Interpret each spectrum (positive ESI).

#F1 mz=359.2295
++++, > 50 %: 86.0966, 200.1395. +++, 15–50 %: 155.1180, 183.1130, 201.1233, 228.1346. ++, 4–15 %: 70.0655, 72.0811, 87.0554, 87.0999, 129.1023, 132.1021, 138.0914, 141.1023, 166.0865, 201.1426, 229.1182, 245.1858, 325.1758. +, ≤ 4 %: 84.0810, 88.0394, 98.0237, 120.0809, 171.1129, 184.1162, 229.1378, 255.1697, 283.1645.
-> Tentatively Asn-Leu-Ile, CCC(C)C(NC(=O)C(CC(C)C)NC(=O)C(N)CC(N)=O)C(=O)O or a related isomer (C16H30N4O5, [M+H]+). Likely class: Polypeptides. Observed at 136 s.

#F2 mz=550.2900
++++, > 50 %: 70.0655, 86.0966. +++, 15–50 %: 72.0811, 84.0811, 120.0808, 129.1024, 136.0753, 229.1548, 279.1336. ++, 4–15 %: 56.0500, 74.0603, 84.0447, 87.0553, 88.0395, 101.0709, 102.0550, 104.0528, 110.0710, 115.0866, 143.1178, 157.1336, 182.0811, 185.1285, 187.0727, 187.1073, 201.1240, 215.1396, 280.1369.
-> Fragments with one fitting formula: 86.0966 C5H12N+, 72.0811 C4H10N+, 70.0655 C4H8N+. Often a marker: 86.0966 (leucine or isoleucine immonium), 70.0655 (proline immonium); isomers are possible. Observed at 136 s.

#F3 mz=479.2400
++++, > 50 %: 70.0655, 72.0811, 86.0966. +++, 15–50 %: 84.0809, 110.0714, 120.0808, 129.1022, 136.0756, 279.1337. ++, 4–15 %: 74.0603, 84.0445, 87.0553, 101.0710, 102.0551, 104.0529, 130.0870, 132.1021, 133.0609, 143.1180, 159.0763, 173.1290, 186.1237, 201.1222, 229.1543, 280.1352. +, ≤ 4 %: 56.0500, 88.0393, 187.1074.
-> Fragments with one fitting formula: 86.0966 C5H12N+, 72.0811 C4H10N+, 70.0655 C4H8N+. Often a marker: 86.0966 (leucine or isoleucine immonium), 70.0655 (proline immonium); isomers are possible. Observed at 130 s.

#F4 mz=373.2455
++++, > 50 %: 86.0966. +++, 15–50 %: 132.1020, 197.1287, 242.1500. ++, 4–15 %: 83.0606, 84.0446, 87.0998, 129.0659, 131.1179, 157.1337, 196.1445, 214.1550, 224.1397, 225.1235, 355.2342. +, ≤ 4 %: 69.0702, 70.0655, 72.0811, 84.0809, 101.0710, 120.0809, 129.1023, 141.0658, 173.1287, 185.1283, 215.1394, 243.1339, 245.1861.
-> Tentatively Gln-Leu-Ile, CCC(C)C(NC(=O)C(CC(C)C)NC(=O)C(N)CCC(N)=O)C(=O)O or a related isomer (C17H32N4O5, [M+H]+). Likely class: Carboxylic acids and derivatives. Observed at 134 s.

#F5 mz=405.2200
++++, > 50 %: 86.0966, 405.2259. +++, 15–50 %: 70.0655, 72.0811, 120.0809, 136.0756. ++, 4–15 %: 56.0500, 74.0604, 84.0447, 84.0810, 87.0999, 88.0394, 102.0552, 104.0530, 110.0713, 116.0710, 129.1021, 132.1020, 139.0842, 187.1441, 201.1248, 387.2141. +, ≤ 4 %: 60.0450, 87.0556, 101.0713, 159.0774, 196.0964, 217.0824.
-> Tentative composition C18H33N2O8+. This scan alone may not settle the call. Observed at 138 s.

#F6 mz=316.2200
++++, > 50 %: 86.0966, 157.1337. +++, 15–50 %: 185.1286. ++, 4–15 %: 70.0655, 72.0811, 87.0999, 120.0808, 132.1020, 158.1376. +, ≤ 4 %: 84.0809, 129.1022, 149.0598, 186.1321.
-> Fragments with one fitting formula: 86.0966 C5H12N+, 70.0655 C4H8N+. Often a marker: 86.0966 (leucine or isoleucine immonium); isomers are possible. Observed at 130 s.

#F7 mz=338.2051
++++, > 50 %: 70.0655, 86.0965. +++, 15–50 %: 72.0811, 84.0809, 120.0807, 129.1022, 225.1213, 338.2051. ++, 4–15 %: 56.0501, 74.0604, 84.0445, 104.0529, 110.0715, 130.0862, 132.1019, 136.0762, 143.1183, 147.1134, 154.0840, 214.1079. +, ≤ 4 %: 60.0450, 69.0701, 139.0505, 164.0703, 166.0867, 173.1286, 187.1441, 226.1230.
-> Likely formula C15H29N3O4 ([M+Na]+, ion C15H29N3NaO4+). Observed at 133 s.

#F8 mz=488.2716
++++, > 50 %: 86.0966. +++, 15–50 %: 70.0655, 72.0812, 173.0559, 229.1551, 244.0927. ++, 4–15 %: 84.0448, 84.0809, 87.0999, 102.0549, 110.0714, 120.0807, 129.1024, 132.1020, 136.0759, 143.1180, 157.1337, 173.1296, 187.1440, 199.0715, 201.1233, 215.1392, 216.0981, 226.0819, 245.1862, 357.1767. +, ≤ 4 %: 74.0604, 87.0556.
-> Tentative composition C21H38N5O8+. Observed at 137 s.

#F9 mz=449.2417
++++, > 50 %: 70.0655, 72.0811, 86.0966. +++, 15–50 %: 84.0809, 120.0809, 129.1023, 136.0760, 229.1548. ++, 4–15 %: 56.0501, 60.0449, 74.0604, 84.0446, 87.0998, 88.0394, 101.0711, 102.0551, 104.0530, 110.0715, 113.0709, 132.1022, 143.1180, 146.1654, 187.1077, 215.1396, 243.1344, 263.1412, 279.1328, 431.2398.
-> Tentative composition C22H33N4O6+. Observed at 135 s.

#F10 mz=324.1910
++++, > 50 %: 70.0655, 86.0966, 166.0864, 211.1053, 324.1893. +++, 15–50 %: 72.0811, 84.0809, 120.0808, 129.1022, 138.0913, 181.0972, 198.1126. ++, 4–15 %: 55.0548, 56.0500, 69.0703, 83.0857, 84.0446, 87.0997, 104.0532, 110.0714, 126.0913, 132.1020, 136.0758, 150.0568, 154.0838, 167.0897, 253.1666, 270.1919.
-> Tentative composition C14H27N3NaO4+. Observed at 133 s.

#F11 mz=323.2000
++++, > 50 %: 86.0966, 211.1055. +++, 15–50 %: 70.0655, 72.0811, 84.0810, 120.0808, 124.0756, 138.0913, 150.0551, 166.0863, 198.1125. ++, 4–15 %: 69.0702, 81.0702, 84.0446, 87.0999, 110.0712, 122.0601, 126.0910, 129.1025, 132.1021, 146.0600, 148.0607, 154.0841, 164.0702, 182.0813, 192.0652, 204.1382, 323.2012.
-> Fragments with one fitting formula: 86.0966 C5H12N+, 72.0811 C4H10N+, 70.0655 C4H8N+. Often a marker: 86.0966 (leucine or isoleucine immonium), 70.0655 (proline immonium); isomers are possible. Observed at 137 s.

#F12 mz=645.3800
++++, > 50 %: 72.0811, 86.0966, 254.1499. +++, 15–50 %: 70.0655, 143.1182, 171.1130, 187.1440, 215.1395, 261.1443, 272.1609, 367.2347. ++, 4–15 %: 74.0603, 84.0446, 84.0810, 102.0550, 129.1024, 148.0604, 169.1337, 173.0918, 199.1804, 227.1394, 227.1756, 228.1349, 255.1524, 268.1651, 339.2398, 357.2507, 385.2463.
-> Likely formula C29H52N6O10 ([M+H]+, ion C29H53N6O10+). Observed at 137 s.

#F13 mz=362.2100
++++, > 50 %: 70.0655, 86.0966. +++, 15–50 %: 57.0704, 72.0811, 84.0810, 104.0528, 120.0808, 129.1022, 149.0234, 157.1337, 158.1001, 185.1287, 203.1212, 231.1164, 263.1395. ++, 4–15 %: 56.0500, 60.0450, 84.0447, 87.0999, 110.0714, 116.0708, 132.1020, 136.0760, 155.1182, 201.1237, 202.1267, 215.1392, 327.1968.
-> Formula candidates: C16H32N3O4S+ 0.10. Fragments with one fitting formula: 86.0966 C5H12N+, 72.0811 C4H10N+, 70.0655 C4H8N+. Often a marker: 86.0966 (leucine or isoleucine immonium), 70.0655 (proline immonium); isomers are possible. Observed at 137 s.

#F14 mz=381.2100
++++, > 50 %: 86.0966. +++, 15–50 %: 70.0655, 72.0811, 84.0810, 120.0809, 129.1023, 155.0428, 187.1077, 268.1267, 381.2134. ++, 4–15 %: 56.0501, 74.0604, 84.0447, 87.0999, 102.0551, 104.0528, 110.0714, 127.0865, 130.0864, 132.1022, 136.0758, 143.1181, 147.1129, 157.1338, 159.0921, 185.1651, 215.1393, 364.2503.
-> Likely formula C16H30N4O5 ([M+Na]+, ion C16H30N4NaO5+). Observed at 131 s.

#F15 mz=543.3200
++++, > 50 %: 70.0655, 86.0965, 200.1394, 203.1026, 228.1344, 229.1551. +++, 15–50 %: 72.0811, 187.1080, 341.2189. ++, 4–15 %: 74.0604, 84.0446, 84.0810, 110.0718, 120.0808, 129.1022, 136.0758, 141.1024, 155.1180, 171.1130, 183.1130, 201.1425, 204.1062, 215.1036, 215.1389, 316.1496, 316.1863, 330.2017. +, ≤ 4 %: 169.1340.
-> Fragments with one fitting formula: 86.0965 C5H12N+, 72.0811 C4H10N+, 70.0655 C4H8N+. Often a marker: 86.0965 (leucine or isoleucine immonium), 70.0655 (proline immonium); isomers are possible. Observed at 131 s.

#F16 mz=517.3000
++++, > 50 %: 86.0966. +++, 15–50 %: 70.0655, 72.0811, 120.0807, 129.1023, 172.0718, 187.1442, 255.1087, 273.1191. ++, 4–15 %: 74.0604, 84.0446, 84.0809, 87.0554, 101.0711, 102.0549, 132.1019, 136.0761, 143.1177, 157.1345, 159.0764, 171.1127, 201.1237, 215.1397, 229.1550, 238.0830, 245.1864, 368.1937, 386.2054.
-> Fragments with one fitting formula: 86.0966 C5H12N+, 72.0811 C4H10N+, 70.0655 C4H8N+. Often a marker: 86.0966 (leucine or isoleucine immonium), 70.0655 (proline immonium); isomers are possible. Observed at 137 s.

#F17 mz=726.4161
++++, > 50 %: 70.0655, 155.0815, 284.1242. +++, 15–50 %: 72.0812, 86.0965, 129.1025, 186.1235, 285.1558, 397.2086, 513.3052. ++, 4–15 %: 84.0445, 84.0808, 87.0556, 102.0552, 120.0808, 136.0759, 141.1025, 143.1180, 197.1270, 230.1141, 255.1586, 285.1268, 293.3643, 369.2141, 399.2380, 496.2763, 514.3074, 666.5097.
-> Fragments with one fitting formula: 86.0965 C5H12N+, 72.0812 C4H10N+, 70.0655 C4H8N+. Often a marker: 86.0965 (leucine or isoleucine immonium), 70.0655 (proline immonium); isomers are possible. Observed at 133 s.

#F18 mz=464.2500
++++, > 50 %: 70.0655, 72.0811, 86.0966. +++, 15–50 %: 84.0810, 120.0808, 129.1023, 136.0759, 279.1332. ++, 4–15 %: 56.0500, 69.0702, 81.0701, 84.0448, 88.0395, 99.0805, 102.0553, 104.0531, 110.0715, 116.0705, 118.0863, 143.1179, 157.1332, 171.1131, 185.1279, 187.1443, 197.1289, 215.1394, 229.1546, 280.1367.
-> Tentative composition C22H34N5O6+. This spectrum alone may not be enough to confirm it. Observed at 132 s.
Structure candidates for C22H33N5O6 [M+H]+, most likely first: NCC(=O)N1CCCC1C(=O)N1CCCC1C(=O)N1CCCC1C(=O)N1CCCC1C(=O)O (39%); not listed (61%)

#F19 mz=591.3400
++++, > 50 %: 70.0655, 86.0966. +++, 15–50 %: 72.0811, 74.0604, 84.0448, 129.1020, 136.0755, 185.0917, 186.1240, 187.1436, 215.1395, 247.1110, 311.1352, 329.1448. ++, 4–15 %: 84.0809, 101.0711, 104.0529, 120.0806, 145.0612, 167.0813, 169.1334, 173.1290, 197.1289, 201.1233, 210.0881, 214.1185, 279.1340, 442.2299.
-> Fragments with one fitting formula: 86.0966 C5H12N+, 72.0811 C4H10N+, 70.0655 C4H8N+. Often a marker: 86.0966 (leucine or isoleucine immonium), 70.0655 (proline immonium); isomers are possible. Observed at 138 s.

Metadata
Sample origin: Rattus norvegicus
MS platform: Q Exactive
Material: feces
Study: ONR RatStudy
